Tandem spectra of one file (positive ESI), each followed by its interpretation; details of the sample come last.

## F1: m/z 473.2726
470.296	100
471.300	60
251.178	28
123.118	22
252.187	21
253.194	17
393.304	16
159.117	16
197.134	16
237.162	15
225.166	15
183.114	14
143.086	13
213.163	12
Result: Mass differences fit HPO3 to 393.304. Low-mass fragments fit 159.117 C12H15+, 123.118 C9H15+. No confident formula. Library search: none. Elutes at 5.4 min.

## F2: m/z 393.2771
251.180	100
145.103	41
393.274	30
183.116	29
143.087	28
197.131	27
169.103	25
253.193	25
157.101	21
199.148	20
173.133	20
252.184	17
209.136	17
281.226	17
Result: Low-mass fragments fit 173.133 C13H17+, 157.101 C12H13+. No confident formula. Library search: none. Elutes at 5.4 min.

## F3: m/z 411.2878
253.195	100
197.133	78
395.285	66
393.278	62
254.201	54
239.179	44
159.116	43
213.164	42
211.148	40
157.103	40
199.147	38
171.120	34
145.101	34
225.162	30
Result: Ion formula probably C27H39O3+. Another ion of the same compound would help confirm this. Confidence 0.90. Elutes at 5.4 min.
Fragment ions: m/z 393.278 C27H37O2+ (H2O lost) | m/z 253.195 C19H25+ | m/z 239.179 C18H23+ | m/z 225.162 C17H21+ | m/z 213.164 C16H21+ | m/z 211.148 C16H19+ | m/z 199.147 C15H19+ | m/z 197.133 C15H17+ | m/z 159.116 C12H15+ | m/z 145.101 C11H13+

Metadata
Source given for the study: animalia
Mass spectrometer: maXis
Preparation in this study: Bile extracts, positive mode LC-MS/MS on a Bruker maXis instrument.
Method: positive mode LC-MS/MS, maXis
Material: bile
Project: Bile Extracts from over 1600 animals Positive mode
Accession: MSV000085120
